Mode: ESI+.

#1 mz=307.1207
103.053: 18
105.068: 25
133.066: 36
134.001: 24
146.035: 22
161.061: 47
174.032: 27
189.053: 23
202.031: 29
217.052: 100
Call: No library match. Formula: undetermined. Low-mass fragments fit 146.035 C7H4N3O+. It comes off at 1129 s.

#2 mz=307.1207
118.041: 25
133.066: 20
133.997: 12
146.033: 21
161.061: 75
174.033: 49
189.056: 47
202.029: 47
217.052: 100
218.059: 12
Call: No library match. Formula: undetermined. Mass differences fit C6H10O4 to 161.061. Low-mass fragments fit 118.041 C6H4N3+. It comes off at 1097 s.

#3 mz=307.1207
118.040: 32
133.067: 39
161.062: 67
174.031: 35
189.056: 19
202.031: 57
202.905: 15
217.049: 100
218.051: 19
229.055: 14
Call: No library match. Formula: undetermined. Mass differences fit C6H10O4 to 161.062. Low-mass fragments fit 118.040 C6H4N3+. It comes off at 1180 s.

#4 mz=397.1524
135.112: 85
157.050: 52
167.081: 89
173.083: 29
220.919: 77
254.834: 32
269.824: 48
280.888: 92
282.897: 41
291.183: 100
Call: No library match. Formula: undetermined. Low-mass fragments fit 173.083 C9H9N4+, 157.050 C7H9O4+. It comes off at 1172 s.

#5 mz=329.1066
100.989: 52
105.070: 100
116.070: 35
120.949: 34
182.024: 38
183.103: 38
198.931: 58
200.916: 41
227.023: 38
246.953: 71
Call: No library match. Formula: undetermined. Low-mass fragments fit 105.070 C8H9+. It comes off at 1079 s.

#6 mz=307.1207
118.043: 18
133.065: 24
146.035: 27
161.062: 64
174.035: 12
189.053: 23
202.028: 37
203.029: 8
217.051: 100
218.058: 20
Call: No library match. Formula: undetermined. Mass differences fit C6H10O4 to 161.062. Low-mass fragments fit 146.035 C7H4N3O+, 133.065 C9H9O+. It comes off at 1034 s.

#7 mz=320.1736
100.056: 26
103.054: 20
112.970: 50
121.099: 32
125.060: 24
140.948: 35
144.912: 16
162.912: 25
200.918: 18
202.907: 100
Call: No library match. Formula: undetermined. Low-mass fragments fit 125.060 C7H9O2+, 103.054 C8H7+. It comes off at 1059 s.

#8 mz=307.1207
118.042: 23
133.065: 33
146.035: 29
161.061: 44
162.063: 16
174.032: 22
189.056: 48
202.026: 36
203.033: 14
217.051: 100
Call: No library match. Formula: undetermined. Mass differences fit C6H10O4 to 161.061. It comes off at 990 s.

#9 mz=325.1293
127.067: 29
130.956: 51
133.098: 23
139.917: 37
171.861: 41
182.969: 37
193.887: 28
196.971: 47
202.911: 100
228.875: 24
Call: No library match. Formula: undetermined. Low-mass fragments fit 133.098 C5H13N2O2+. It comes off at 1061 s.

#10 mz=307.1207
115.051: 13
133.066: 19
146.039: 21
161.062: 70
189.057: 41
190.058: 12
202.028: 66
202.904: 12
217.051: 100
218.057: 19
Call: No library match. Formula: undetermined. Mass differences fit C6H10O4 to 161.062. It comes off at 1091 s.

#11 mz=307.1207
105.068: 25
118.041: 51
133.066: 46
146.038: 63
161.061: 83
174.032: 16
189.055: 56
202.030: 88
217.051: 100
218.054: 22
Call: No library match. Formula: undetermined. Mass differences fit C6H10O4 to 161.061. It comes off at 996 s.

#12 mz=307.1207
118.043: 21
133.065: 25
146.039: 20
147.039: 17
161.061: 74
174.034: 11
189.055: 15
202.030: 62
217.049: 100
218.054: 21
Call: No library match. Formula: undetermined. Mass differences fit C6H10O4 to 161.061. Low-mass fragments fit 133.065 C9H9O+. It comes off at 1164 s.

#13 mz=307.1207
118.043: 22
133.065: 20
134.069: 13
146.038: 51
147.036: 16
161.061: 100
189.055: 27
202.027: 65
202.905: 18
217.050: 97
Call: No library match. Formula: undetermined. Mass differences fit C6H10O4 to 161.061. It comes off at 1052 s.

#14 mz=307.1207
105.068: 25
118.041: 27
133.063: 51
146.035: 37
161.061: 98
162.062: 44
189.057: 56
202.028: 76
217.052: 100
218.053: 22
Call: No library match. Candidate ion formulas, none certain: C17H15N4O2+ (score 0.08, explains 37%). Mass differences fit C6H10O4 to 161.061. Low-mass fragments fit 146.035 C7H4N3O+, 118.041 C6H4N3+. It comes off at 1142 s.

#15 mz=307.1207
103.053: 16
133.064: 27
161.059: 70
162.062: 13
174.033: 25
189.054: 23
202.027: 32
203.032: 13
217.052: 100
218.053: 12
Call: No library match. Formula: undetermined. It comes off at 1119 s.

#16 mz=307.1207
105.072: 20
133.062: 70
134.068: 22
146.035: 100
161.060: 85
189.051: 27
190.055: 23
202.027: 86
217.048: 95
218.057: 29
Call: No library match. Formula: undetermined. Low-mass fragments fit 146.035 C7H4N3O+. It comes off at 1170 s.

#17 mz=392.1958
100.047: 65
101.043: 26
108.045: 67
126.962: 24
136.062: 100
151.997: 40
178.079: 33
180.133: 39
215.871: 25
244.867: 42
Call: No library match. Formula: undetermined. Low-mass fragments fit 136.062 C5H6N5+, 108.045 C6H6NO+. Often a marker: 136.062 (protonated adenine); isomers are possible. It comes off at 1041 s.

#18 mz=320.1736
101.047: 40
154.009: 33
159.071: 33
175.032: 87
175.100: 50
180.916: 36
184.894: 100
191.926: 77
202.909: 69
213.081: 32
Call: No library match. Formula: undetermined. It comes off at 1018 s.

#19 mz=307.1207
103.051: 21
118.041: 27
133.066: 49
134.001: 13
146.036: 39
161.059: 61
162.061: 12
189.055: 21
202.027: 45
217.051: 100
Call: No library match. Formula: undetermined. Low-mass fragments fit 118.041 C6H4N3+, 103.051 C3H7N2O2+. It comes off at 1063 s.

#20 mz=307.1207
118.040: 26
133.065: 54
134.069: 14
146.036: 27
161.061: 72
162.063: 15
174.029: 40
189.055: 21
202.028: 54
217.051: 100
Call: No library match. Candidate ion formulas, none certain: C17H15N4O2+ (score 0.52, explains 59%). The first would be C17H14N4O2 as [M+H]+. Low-mass fragments fit 118.040 C6H4N3+. It comes off at 1018 s.

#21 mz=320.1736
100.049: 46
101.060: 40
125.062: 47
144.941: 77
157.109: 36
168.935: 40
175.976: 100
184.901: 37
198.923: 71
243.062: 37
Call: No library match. Formula: undetermined. Low-mass fragments fit 157.109 C6H13N4O+, 101.060 C5H9O2+. It comes off at 1047 s.

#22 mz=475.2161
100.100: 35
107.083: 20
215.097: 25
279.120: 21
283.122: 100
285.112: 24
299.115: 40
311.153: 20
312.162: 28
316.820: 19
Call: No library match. Formula: undetermined. It comes off at 1043 s.

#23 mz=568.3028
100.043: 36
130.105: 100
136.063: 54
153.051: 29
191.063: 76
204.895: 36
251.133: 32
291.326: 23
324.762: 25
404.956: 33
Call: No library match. Formula: undetermined. Low-mass fragments fit 136.063 C5H6N5+. Often a marker: 136.063 (protonated adenine); isomers are possible. It comes off at 1196 s.

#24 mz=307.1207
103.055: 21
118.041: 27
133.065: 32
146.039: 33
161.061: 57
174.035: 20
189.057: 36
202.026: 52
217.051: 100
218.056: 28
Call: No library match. Formula: undetermined. Mass differences fit C6H10O4 to 161.061. Low-mass fragments fit 133.065 C9H9O+, 118.041 C6H4N3+, 103.055 C8H7+. It comes off at 1125 s.

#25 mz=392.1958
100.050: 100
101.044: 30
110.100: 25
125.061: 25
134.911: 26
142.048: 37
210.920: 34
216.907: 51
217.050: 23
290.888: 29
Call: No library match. Formula: undetermined. Low-mass fragments fit 100.050 C3H6N3O+. It comes off at 1126 s.

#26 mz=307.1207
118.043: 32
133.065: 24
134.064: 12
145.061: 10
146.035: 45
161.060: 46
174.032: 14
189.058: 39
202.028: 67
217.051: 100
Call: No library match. Formula: undetermined. Low-mass fragments fit 133.065 C9H9O+. It comes off at 974 s.

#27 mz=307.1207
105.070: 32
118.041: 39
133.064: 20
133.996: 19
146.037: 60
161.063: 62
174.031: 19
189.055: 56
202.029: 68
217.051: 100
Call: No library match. Formula: undetermined. Low-mass fragments fit 118.041 C6H4N3+, 105.070 C8H9+. It comes off at 1069 s.

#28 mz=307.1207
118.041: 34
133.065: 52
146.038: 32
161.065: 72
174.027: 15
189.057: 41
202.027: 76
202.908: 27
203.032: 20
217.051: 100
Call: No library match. Formula: undetermined. Low-mass fragments fit 118.041 C6H4N3+. It comes off at 1148 s.

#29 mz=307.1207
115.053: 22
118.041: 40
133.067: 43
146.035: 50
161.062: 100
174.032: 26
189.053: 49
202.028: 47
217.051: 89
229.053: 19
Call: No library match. Formula: undetermined. Mass differences fit C6H10O4 to 161.062. Low-mass fragments fit 118.041 C6H4N3+. It comes off at 1006 s.

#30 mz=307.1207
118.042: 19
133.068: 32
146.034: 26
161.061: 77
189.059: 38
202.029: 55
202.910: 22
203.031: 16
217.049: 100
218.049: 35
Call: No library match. Formula: undetermined. Mass differences fit C6H10O4 to 161.061. It comes off at 1174 s.

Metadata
Listed for the study as a whole: Human, Rat, Mouse, Monkey
MS platform: 6530 QTOF/MS
Time: 4 h
Material: liver microsomes
Project: sildenafil citrate in vitro metabolism data at human, rat, mouse, monkey, dog microsome
Keywords: sildenafil, liver microsome, metabolite, metabolism
